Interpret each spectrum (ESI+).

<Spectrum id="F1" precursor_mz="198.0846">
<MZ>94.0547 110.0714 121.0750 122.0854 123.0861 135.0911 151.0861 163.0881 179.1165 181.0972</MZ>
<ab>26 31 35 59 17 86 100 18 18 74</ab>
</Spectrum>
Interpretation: Ion formula C6H13N3NaO3+; adduct and structure open. This ion alone may not settle the call. Much of the strong signal is not assigned to this ion. tR 16 s.

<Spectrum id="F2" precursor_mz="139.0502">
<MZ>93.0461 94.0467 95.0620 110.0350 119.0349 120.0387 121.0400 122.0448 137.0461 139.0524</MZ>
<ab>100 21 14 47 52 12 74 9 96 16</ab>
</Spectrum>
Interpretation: [M+H]+ of C6H6N2O2, probably Urocanic acid, O=C(O)C=Cc1cnc[nH]1. tR 19 s.

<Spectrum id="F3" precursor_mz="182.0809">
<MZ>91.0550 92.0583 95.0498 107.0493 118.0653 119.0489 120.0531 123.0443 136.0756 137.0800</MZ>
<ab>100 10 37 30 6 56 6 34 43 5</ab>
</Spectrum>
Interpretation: [M+H]+ of C9H11NO3, probably Tyrosine, NC(Cc1ccc(O)cc1)C(=O)O. Class: Carboxylic acids and derivatives. (p = 0.89). tR 20 s.
Structure candidates for C9H11NO3 [M+H]+, most likely first: 0.89 Tyrosine, NC(Cc1ccc(O)cc1)C(=O)O | 0.11 other
Peak formulas, by exact mass: 91.0550 C7H7+ benzyl/tropylium | 95.0498 C6H7O+ (*c1ccc(O)cc1) | 107.0493 C7H7O+ hydroxybenzyl | 118.0653 C8H8N+ (loss of CH2O2 + H2O) | 119.0489 C8H7O+ (loss of CH5NO2) | 123.0443 C7H7O2+ (loss of C2H5NO) | 136.0756 C8H10NO+ tyrosine immonium

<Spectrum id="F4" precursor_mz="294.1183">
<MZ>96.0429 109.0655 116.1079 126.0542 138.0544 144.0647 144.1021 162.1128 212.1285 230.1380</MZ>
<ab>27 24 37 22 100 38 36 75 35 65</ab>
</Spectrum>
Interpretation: Tentatively N-Acetylmuramic Acid, CC(=O)NC1C(O)OC(CO)C(O)C1OC(C)C(=O)O or a related isomer (C11H19NO8, [M+H]+). (p = 0.58). tR 22 s.
Structure candidates for C11H19NO8 [M+H]+, most likely first: 0.50 N-Acetylmuramic Acid, CC(=O)NC1C(O)OC(CO)C(O)C1OC(C)C(=O)O | 0.06 2-Acetamido-4-O-(1-carboxyethyl)-2-deoxyglucose, CC(=O)NC1C(O)OC(CO)C(OC(C)C(=O)O)C1O | 0.44 other
Peak formulas, by exact mass: 96.0429 C5H6NO+ | 109.0655 C7H9O+ | 116.1079 C6H14NO+ | 126.0542 C6H8NO2+ | 138.0544 C7H8NO2+ | 144.0647 C6H10NO3+ | 144.1021 C7H14NO2+ | 162.1128 C7H16NO3+

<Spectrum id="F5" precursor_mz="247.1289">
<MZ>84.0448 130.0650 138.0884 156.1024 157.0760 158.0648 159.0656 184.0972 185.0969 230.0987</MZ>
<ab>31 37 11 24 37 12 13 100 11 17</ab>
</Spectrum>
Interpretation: Ion formula probably C10H19N2O5+. (p = 0.55). tR 25 s.
Structure candidates for C10H18N2O5 [M+H]+, most likely first: 0.23 gamma-glutamylvaline, CC(C)C(NC(=O)CCC(N)C(=O)O)C(=O)O | 0.77 other
Peak formulas, by exact mass: 84.0448 C4H6NO+ | 130.0650 C9H8N+ | 156.1024 C8H14NO2+ (loss of C2H5NO3) | 157.0760 C10H9N2+ (loss of H10O5) | 159.0656 C7H11O4+ (loss of C3H8N2O) | 184.0972 C9H14NO3+ (loss of CH5NO2)

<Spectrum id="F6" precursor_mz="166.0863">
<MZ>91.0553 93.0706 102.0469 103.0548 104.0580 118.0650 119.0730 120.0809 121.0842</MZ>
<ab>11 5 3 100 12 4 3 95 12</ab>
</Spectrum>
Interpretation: Tentatively Phenylalanine, NC(Cc1ccccc1)C(=O)O (C9H11NO2, [M+H]+). (p = 0.68). tR 26 s.
Structure candidates for C9H11NO2 [M+H]+, most likely first: 0.68 Phenylalanine, NC(Cc1ccccc1)C(=O)O | 0.32 other
Peak formulas, by exact mass: 91.0553 C7H7+ (loss of C2H5NO2) | 93.0706 C7H9+ (loss of C2H3NO2) | 103.0548 C8H7+ (loss of CH5NO2) | 120.0809 C8H10N+ (loss of CH2O2)

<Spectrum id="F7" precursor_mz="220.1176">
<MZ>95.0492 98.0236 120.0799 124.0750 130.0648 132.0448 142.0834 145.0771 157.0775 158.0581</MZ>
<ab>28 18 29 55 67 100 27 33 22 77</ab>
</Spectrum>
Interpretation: [M+H]+ of C9H17NO5, probably pantothenic acid, CC(C)(CO)C(O)C(=O)NCCC(=O)O. A better scan would help confirm this. (p = 0.71). tR 33 s.
Structure candidates for C9H17NO5 [M+H]+, most likely first: 0.71 pantothenic acid, CC(C)(CO)C(O)C(=O)NCCC(=O)O | 0.03 3-[(3,5-dihydroxy-3-methylpentanoyl)amino]propanoic acid, CC(O)(CCO)CC(=O)NCCC(=O)O | 0.26 other
Peak formulas, by exact mass: 95.0492 C6H7O+ | 98.0236 C4H4NO2+ | 120.0799 C8H10N+ | 124.0750 C7H10NO+ (loss of C2H8O4) | 130.0648 C9H8N+ (loss of H10O5) | 132.0448 C8H6NO+ (loss of CH12O4)

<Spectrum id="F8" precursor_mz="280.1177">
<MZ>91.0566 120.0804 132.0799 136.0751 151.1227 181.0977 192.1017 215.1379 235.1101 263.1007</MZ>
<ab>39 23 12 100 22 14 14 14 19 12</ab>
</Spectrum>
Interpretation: Ion formula probably C14H18NO5+. (p = 0.54). tR 33 s.
Peak formulas, by exact mass: 120.0804 C8H10N+ | 132.0799 C9H10N+ | 136.0751 C8H10NO+ | 192.1017 C11H14NO2+ (loss of C3H4O3)

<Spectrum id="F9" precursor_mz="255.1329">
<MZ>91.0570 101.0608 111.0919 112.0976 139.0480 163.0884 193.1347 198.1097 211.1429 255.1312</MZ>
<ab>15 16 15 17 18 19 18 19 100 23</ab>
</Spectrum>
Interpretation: Ion formula probably C12H19N2O4+. This ion alone may not settle the call. (p = 0.51). tR 35 s.
Peak formulas, by exact mass: 101.0608 C5H9O2+ | 111.0919 C6H11N2+ | 163.0884 C9H11N2O+ (loss of C3H8O3) | 193.1347 C11H17N2O+ (loss of CH2O3) | 211.1429 C11H19N2O2+ (loss of CO2) | 255.1312 C12H19N2O4+ (precursor)

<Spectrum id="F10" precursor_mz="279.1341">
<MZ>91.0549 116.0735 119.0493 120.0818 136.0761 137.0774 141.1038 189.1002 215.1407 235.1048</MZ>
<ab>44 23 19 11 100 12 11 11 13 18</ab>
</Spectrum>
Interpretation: Ion formula probably C14H19N2O4+. (p = 0.54). tR 36 s.
Peak formulas, by exact mass: 91.0549 C7H7+ | 119.0493 C8H7O+ | 120.0818 C8H10N+ | 136.0761 C8H10NO+ | 141.1038 C7H13N2O+

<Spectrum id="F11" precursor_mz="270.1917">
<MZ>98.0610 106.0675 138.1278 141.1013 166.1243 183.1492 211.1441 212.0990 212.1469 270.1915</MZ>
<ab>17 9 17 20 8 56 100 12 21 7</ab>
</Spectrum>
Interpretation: Tentatively cyclo(L-Leu-Arg), CC(C)CC1NC(=O)C(CCCNC(=N)N)NC1=O or a related isomer (C12H23N5O2, [M+H]+). Class: Carboxylic acids and derivatives. (p = 0.58). tR 44 s.
Structure candidates for C12H23N5O2 [M+H]+, most likely first: 0.58 cyclo(L-Leu-Arg), CC(C)CC1NC(=O)C(CCCNC(=N)N)NC1=O | 0.05 CCC(C)C1NC(=O)C(CCCNC(=N)N)NC1=O (in silico) | 0.37 other
Peak formulas, by exact mass: 98.0610 C5H8NO+ | 138.1278 C9H16N+ | 141.1013 C7H13N2O+ | 166.1243 C10H16NO+ | 183.1492 C10H19N2O+ (loss of C2H5N3O) | 211.1441 C11H19N2O2+ (loss of CH5N3) | 270.1915 C12H24N5O2+ (precursor)

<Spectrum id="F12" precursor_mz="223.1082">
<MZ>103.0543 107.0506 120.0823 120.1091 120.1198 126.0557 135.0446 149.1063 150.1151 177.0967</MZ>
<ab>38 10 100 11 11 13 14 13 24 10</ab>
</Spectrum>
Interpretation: Ion formula probably C11H15N2O3+. (p = 0.84). tR 46 s.
Peak formulas, by exact mass: 103.0543 C8H7+ | 107.0506 C7H7O+ | 120.0823 C8H10N+ | 126.0557 C6H8NO2+ (loss of C5H7NO) | 135.0446 C8H7O2+ (loss of C3H8N2O) | 149.1063 C9H13N2+ (loss of C2H2O3)

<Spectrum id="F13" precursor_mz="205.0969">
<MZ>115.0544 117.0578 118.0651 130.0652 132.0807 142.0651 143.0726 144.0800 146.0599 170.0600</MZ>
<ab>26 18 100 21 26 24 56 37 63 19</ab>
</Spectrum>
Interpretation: [M+H]+ of C11H12N2O2, probably Tryptophan, NC(Cc1c[nH]c2ccccc12)C(=O)O. (p = 0.72). tR 49 s.
Structure candidates for C11H12N2O2 [M+H]+, most likely first: 0.72 Tryptophan, NC(Cc1c[nH]c2ccccc12)C(=O)O | 0.28 other
Peak formulas, by exact mass: 115.0544 C9H7+ (loss of C2H6N2O2) | 118.0651 C8H8N+ (*c1c[nH]c2ccccc12) | 130.0652 C9H8N+ indolylmethyl (quinolinium) | 132.0807 C9H10N+ (*Cc1c[nH]c2ccccc12) | 142.0651 C10H8N+ (loss of CH5NO2) | 144.0800 C10H10N+ (loss of CH3NO2) | 146.0599 C9H8NO+ (loss of C2H5NO) | 170.0600 C11H8NO+ (loss of H2O + NH3)

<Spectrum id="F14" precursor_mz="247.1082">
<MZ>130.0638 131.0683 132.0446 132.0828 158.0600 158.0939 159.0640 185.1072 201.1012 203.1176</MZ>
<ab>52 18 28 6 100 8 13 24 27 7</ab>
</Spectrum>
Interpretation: Likely formula C13H14N2O3 ([M+H]+, ion C13H15N2O3+). (p = 0.74). tR 52 s.
Structure candidates for C13H14N2O3 [M+H]+, most likely first: 0.15 CC1NC(C(=O)O)CC12C(=O)Nc1ccccc12 (in silico) | 0.03 CC1NC(C)C2(OC1=O)C(=O)Nc1ccccc12 (in silico) | 0.82 other
Peak formulas, by exact mass: 130.0638 C9H8N+ | 132.0446 C8H6NO+ | 158.0600 C10H8NO+ (loss of C3H7NO2) | 185.1072 C12H13N2+ (loss of CH2O3) | 201.1012 C12H13N2O+ (loss of CH2O2) | 203.1176 C12H15N2O+ (loss of CO2)

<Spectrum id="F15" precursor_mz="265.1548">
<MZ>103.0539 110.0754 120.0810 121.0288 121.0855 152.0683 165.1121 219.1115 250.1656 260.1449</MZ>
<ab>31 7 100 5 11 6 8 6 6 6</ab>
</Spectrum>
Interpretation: Likely formula C14H20N2O3 ([M+H]+, ion C14H21N2O3+). (p = 0.81). tR 78 s.
Peak formulas, by exact mass: 103.0539 C8H7+ | 120.0810 C8H10N+ | 121.0288 C7H5O2+ | 219.1115 C12H15N2O2+ (loss of C2H6O)

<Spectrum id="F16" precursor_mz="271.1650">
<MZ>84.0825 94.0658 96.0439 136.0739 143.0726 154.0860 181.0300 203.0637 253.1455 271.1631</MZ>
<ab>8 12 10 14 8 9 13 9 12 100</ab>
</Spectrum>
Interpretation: Likely formula C13H22N2O4 ([M+H]+, ion C13H23N2O4+). A better scan would help confirm this. (p = 0.72). tR 94 s.
Peak formulas, by exact mass: 84.0825 C5H10N+ | 94.0658 C6H8N+ | 96.0439 C5H6NO+ | 136.0739 C8H10NO+ | 154.0860 C8H12NO2+ | 271.1631 C13H23N2O4+ (precursor)

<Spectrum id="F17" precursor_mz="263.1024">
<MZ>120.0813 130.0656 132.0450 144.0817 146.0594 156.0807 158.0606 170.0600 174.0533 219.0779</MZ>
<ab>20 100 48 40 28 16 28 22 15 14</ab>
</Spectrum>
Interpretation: Ion formula probably C13H15N2O4+. A better scan would help confirm this. (p = 0.73). tR 97 s.
Structure candidates for C13H14N2O4 [M+H]+, most likely first: 0.21 CC(=O)N1C(C(=O)O)CC2(O)c3ccccc3NC12 | 0.79 other
Peak formulas, by exact mass: 120.0813 C8H10N+ | 130.0656 C9H8N+ | 132.0450 C8H6NO+ | 144.0817 C10H10N+ | 146.0594 C9H8NO+ | 156.0807 C11H10N+ | 158.0606 C10H8NO+ | 170.0600 C11H8NO+ (loss of C2H7NO3) | 174.0533 C10H8NO2+ (loss of C3H7NO2) | 219.0779 C11H11N2O3+ (loss of C2H4O)

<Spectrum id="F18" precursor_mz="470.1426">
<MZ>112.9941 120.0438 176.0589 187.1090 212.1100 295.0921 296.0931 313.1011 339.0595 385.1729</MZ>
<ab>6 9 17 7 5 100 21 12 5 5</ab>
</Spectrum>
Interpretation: Likely formula C20H19N7O7 ([M+H]+, ion C20H20N7O7+). Class: Carboxylic acids and derivatives. (p = 0.79). tR 103 s.
Structure candidates for C20H19N7O7 [M+H]+, most likely first: 0.15 N=c1nc(O)c2nc(CN(C=O)c3ccc(C(=O)NC(CCC(=O)O)C(=O)O)cc3)cnc2[nH]1 | 0.08 Nc1nc2ncc(CNc3ccc(C(=O)NC(CCC(=O)OC=O)C(=O)O)cc3)nc2c(=O)[nH]1 | 0.06 CC(=O)N(C(=O)c1ccc(NCc2cnc3nc(N)[nH]c(=O)c3n2)cc1)C(CC(=O)O)C(=O)O | 0.06 Nc1nc2ncc(CNc3ccc(C(=O)NC(CC(C=O)C(=O)O)C(=O)O)cc3)nc2c(=O)[nH]1 | 0.04 Nc1nc2ncc(CNc3ccc(C(=O)N(C=O)C(CCC(=O)O)C(=O)O)cc3)nc2c(=O)[nH]1 | 0.61 other
Peak formulas, by exact mass: 120.0438 C7H6NO+

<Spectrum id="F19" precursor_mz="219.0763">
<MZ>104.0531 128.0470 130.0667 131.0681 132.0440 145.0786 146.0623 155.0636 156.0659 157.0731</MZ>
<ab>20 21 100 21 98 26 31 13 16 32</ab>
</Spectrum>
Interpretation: Likely formula C11H10N2O3 ([M+H]+, ion C11H11N2O3+). (p = 0.88). tR 106 s.
Peak formulas, by exact mass: 130.0667 C9H8N+ (loss of C2H3NO3) | 132.0440 C8H6NO+ (loss of C3H5NO2)

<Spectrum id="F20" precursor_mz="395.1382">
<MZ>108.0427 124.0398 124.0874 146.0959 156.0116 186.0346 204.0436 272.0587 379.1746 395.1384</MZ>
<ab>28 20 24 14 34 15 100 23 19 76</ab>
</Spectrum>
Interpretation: Likely formula C17H22N4O5S ([M+H]+, ion C17H23N4O5S+). Class: Benzene and substituted derivatives. A better scan would help confirm this. (p = 0.84). tR 161 s.
Structure candidates for C17H22N4O5S [M+H]+, most likely first: 0.14 Cc1cc(C)nc(NS(=O)(=O)c2ccc(NC3CC(O)C(CO)O3)cc2)n1 (in silico) | 0.86 other
Peak formulas, by exact mass: 124.0398 C6H6NO2+ | 124.0874 C6H10N3+ | 146.0959 C10H12N+ | 156.0116 C6H6NO2S+ | 272.0587 C11H14NO5S+ | 395.1384 C17H23N4O5S+ (precursor)

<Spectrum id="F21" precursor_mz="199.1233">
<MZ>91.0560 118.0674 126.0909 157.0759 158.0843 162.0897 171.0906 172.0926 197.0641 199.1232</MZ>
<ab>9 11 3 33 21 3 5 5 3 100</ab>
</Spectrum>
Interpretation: Likely formula C13H14N2 ([M+H]+, ion C13H15N2+). (p = 0.86). tR 161 s.
Structure candidates for C13H14N2 [M+H]+, most likely first: 0.14 Tacrine, N=c1c2c([nH]c3ccccc13)CCCC2 | 0.04 2-but-3-enyl-5-phenyl-1H-imidazole, C=CCCc1ncc(-c2ccccc2)[nH]1 | 0.82 other
Peak formulas, by exact mass: 91.0560 C7H7+ | 157.0759 C10H9N2+ (loss of C3H6) | 171.0906 C11H11N2+ (loss of C2H4) | 199.1232 C13H15N2+ (precursor)

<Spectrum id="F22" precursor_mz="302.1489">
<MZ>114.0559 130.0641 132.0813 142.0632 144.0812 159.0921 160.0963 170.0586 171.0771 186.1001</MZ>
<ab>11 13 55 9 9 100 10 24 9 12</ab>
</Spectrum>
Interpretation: Likely trp-pro, NC(Cc1c[nH]c2ccccc12)C(=O)N1CCCC1C(=O)O or a close isomer (C16H19N3O3, [M+H]+). (p = 0.79). tR 162 s.
Structure candidates for C16H19N3O3 [M+H]+, most likely first: 0.79 trp-pro, NC(Cc1c[nH]c2ccccc12)C(=O)N1CCCC1C(=O)O | 0.21 other
Peak formulas, by exact mass: 114.0559 C5H8NO2+ | 130.0641 C9H8N+ | 132.0813 C9H10N+ | 144.0812 C10H10N+ | 159.0921 C10H11N2+ | 170.0586 C11H8NO+ | 171.0771 C7H11N2O3+

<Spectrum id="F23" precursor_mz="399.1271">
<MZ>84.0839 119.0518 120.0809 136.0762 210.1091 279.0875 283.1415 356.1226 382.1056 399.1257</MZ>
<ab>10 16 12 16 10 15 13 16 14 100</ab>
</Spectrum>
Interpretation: Ion formula probably C17H20N4NaO6+. A better scan would help confirm this. (p = 0.72). tR 166 s.
Peak formulas, by exact mass: 120.0809 C8H10N+ | 136.0762 C8H10NO+ | 356.1226 C16H19N3NaO5+ (loss of HNCO) | 399.1257 C17H20N4NaO6+ (precursor)

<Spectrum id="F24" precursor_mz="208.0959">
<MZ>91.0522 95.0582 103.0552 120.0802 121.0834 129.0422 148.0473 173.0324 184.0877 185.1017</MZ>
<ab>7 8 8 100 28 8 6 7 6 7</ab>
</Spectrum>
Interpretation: Likely formula C11H13NO3 ([M+H]+, ion C11H14NO3+). Class: Carboxylic acids and derivatives. (p = 0.82). tR 171 s.
Structure candidates for C11H13NO3 [M+H]+, most likely first: 0.23 N-acetylphenylalanine, CC(=O)NC(Cc1ccccc1)C(=O)O | 0.77 other
Peak formulas, by exact mass: 103.0552 C8H7+ | 120.0802 C8H10N+ (loss of C3H4O3)

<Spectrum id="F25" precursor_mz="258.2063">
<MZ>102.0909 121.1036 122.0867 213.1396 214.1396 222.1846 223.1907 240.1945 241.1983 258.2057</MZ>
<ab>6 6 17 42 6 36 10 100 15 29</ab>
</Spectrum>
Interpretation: Ion formula probably C14H28NO3+. (p = 0.55). tR 174 s.
Peak formulas, by exact mass: 102.0909 C5H12NO+ | 222.1846 C14H24NO+ (loss of 2 H2O) | 240.1945 C14H26NO2+ (loss of H2O) | 258.2057 C14H28NO3+ (precursor)

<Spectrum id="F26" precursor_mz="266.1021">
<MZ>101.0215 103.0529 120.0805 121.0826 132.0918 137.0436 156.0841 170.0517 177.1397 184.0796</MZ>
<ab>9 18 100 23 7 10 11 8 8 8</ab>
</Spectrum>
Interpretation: Tentatively N-succinyl-phenylalanine, O=C(O)CCC(=O)NC(Cc1ccccc1)C(=O)O or a related isomer (C13H15NO5, [M+H]+). (p = 0.50). tR 174 s.
Structure candidates for C13H15NO5 [M+H]+, most likely first: 0.40 N-succinyl-phenylalanine, O=C(O)CCC(=O)NC(Cc1ccccc1)C(=O)O | 0.04 CC(C(=O)O)C(=O)NC(Cc1ccccc1)C(=O)O | 0.56 other
Peak formulas, by exact mass: 101.0215 C4H5O3+ | 103.0529 C8H7+ | 120.0805 C8H10N+ | 137.0436 C4H9O5+

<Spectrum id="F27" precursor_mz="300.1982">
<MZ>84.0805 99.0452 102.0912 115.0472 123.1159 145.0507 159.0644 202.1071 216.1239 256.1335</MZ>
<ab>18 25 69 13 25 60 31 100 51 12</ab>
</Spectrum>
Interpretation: Probably not a sample metabolite as such: magnesium adduct ion, MgC12H31NO4Na+. (p = 0.56). tR 177 s.

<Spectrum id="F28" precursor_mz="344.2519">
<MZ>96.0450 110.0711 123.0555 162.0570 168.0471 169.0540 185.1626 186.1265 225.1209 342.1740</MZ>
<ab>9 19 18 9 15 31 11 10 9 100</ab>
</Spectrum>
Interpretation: Ion formula probably C17H34N3O4+. A better scan would help confirm this. Much of the strong signal is not assigned to this ion. tR 182 s.

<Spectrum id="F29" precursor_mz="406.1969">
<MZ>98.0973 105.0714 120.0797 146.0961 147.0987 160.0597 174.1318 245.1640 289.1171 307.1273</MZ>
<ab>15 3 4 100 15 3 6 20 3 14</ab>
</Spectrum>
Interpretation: Ion formula probably C20H28N3O6+. (p = 0.62). tR 187 s.
Peak formulas, by exact mass: 98.0973 C6H12N+ | 120.0797 C8H10N+ | 146.0961 C10H12N+ | 245.1640 C15H21N2O+ | 307.1273 C15H19N2O5+ (loss of C5H9NO)

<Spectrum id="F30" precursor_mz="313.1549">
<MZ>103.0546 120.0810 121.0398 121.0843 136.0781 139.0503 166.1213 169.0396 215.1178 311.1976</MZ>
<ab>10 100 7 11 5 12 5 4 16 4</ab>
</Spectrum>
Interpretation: Likely Phe-Phe, NC(Cc1ccccc1)C(=O)NC(Cc1ccccc1)C(=O)O or a close isomer (C18H20N2O3, [M+H]+). (p = 0.84). tR 188 s.
Structure candidates for C18H20N2O3 [M+H]+, most likely first: 0.84 Phe-Phe, NC(Cc1ccccc1)C(=O)NC(Cc1ccccc1)C(=O)O | 0.16 other
Peak formulas, by exact mass: 103.0546 C8H7+ | 120.0810 C8H10N+ | 121.0398 C6H5N2O+ | 139.0503 C6H7N2O2+ | 166.1213 C10H16NO+ | 215.1178 C13H15N2O+ (loss of C5H6O2)

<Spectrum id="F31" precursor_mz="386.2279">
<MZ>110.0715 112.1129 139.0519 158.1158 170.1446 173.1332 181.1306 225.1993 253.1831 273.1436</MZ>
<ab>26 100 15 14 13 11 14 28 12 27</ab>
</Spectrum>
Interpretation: Ion formula probably C18H32N3O6+. A better scan would help confirm this. (p = 0.72). tR 195 s.
Peak formulas, by exact mass: 110.0715 C5H8N3+ | 112.1129 C7H14N+ | 139.0519 C6H7N2O2+ | 158.1158 C8H16NO2+ | 173.1332 C13H17+ | 273.1436 C12H21N2O5+

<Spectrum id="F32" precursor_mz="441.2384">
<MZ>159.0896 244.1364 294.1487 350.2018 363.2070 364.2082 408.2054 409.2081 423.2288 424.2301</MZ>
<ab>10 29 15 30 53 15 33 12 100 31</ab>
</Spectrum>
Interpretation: Likely formula C25H32N2O5 ([M+H]+, ion C25H33N2O5+). (p = 0.84). tR 195 s.
Structure candidates for C25H32N2O5 [M+H]+, most likely first: 0.16 Ifetroban, CCCCCNC(=O)c1coc(C2C3CCC(O3)C2Cc2ccccc2CCC(=O)O)n1 | 0.05 COc1ccc2c3c1OCC(C)N3C1CC(O)C3(CCOC(C)=O)C=CCN4CCC21C43 | 0.79 other
Peak formulas, by exact mass: 294.1487 C19H20NO2+ | 363.2070 C23H27N2O2+ (loss of C2H6O3) | 423.2288 C25H31N2O4+ (loss of H2O)

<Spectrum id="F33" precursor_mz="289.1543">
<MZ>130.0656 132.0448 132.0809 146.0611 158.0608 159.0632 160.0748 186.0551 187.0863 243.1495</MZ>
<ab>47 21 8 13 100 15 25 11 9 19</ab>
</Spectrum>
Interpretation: Ion formula probably C16H21N2O3+. A better scan would help confirm this. (p = 0.63). tR 196 s.
Peak formulas, by exact mass: 130.0656 C9H8N+ | 132.0448 C8H6NO+ | 132.0809 C9H10N+ | 146.0611 C9H8NO+ | 158.0608 C10H8NO+ | 160.0748 C10H10NO+ | 186.0551 C11H8NO2+ | 187.0863 C11H11N2O+ | 243.1495 C15H19N2O+ (loss of CH2O2)

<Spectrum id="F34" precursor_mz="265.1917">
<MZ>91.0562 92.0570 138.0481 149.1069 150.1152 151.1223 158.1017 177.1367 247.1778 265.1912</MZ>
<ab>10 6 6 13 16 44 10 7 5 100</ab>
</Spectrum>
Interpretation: Ion formula C15H25N2O2+; adduct and structure open. A better scan would help confirm this. (p = 0.92). tR 197 s.
Peak formulas, by exact mass: 149.1069 C9H13N2+ | 151.1223 C9H15N2+ | 177.1367 C11H17N2+ (loss of C4H8O2) | 247.1778 C15H23N2O+ (loss of H2O) | 265.1912 C15H25N2O2+ (precursor)

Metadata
Organism or sample type: Mus musculus
Instrument: impact
Extract: methanol-water (1:1)
Health: healthy
Material: caecum tissue
Method: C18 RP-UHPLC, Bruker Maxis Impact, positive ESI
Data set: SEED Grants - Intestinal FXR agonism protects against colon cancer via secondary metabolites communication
Keywords: SEED Grants, Mouse, GNPS, Metabolomics
